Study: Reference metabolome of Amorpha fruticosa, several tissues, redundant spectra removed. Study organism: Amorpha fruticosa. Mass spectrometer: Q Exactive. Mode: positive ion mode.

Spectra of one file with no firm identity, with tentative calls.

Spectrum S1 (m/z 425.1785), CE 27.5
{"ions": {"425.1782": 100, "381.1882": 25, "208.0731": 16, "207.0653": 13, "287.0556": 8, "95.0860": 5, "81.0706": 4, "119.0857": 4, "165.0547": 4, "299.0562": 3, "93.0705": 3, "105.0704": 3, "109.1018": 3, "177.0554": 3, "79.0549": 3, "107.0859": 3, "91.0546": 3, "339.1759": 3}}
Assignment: Neutral losses: CO2 to 381.1882. By mass alone: 119.0857 C9H11+, 109.1018 C8H13+, 107.0859 C8H11+, 105.0704 C8H9+, 95.0860 C7H11+, 93.0705 C7H9+, 91.0546 C7H7+. Candidate ion formulas, none certain: C25H29O4S+ 0.31; C19H30NaO9+ 0.28.

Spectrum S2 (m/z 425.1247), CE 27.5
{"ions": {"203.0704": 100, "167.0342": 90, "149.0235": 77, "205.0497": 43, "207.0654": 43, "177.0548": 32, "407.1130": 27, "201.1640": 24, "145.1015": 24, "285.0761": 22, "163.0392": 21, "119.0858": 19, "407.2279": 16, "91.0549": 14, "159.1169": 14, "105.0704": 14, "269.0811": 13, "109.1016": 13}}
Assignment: By mass alone: 159.1169 C12H15+, 145.1015 C11H13+, 119.0858 C9H11+, 109.1016 C8H13+, 105.0704 C8H9+.

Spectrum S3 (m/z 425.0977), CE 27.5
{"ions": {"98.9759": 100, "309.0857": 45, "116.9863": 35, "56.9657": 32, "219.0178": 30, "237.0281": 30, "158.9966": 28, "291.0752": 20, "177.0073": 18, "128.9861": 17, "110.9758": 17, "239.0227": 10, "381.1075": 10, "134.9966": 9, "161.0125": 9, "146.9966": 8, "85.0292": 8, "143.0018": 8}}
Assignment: Likely metal adduct ion.

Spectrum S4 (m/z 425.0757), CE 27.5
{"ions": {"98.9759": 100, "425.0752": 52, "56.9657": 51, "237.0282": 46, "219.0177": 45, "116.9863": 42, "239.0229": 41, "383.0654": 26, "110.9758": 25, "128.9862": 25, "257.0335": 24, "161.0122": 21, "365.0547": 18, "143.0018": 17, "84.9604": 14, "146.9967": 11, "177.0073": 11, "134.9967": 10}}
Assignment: Probably not a sample metabolite as such: calcium adduct ion, CaC17H21O10+.

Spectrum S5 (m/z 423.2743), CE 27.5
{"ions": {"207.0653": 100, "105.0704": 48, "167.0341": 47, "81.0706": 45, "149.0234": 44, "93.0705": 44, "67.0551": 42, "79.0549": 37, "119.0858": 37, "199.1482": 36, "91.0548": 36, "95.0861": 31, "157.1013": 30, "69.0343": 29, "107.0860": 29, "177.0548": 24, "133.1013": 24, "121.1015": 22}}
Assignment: C24H39O6+; most likely C24H38O6 as [M+H]+. No structure assigned.
Fragment ions: 207.0653 C11H11O4+ | 199.1482 C15H19+ | 177.0548 C10H9O3+ | 167.0341 C8H7O4+ | 157.1013 C12H13+ | 149.0234 C8H5O3+ | 133.1013 C10H13+ | 121.1015 C9H13+ | 119.0858 C9H11+ | 107.0860 C8H11+ | 105.0704 C8H9+ | 95.0861 C7H11+ | 93.0705 C7H9+ | 91.0548 C7H7+ | 81.0706 C6H9+ | 79.0549 C6H7+ | 69.0343 C4H5O+ | 67.0551 C5H7+

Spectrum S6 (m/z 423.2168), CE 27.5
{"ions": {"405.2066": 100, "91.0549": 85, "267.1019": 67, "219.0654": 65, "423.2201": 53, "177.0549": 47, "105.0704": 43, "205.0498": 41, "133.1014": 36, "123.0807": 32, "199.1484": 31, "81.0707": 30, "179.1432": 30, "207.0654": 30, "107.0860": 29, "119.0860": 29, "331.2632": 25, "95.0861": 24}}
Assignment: Neutral losses: H2O to 405.2066. By mass alone: 133.1014 C10H13+, 123.0807 C8H11O+, 119.0860 C9H11+, 107.0860 C8H11+, 105.0704 C8H9+, 95.0861 C7H11+.

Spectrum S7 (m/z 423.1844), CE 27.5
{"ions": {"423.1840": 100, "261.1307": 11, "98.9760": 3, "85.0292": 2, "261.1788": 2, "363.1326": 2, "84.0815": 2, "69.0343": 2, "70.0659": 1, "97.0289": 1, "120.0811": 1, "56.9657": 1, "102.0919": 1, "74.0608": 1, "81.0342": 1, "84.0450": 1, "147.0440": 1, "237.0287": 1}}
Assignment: Neutral losses: C6H10O5 to 261.1307. By mass alone: 120.0811 C8H10N+, 102.0919 C5H12NO+, 97.0289 C5H5O2+.

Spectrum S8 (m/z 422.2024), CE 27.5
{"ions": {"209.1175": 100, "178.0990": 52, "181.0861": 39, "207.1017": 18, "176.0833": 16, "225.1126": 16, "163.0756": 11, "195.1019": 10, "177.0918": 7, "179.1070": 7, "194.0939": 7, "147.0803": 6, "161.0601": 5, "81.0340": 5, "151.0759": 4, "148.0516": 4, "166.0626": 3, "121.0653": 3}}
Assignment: Candidate ion formulas, none certain: C18H32NO10+ 0.89. If right, neutral C18H28O10, [M+NH4]+. Under C18H32NO10+: assigned ions: 225.1126 C12H17O4+, 209.1175 C12H17O3+, 207.1017 C12H15O3+, 195.1019 C11H15O3+, 181.0861 C10H13O3+, 179.1070 C11H15O2+, 177.0918 C11H13O2+, 163.0756 C10H11O2+, 161.0601 C10H9O2+, 147.0803 C10H11O+, 81.0340 C5H5O+.
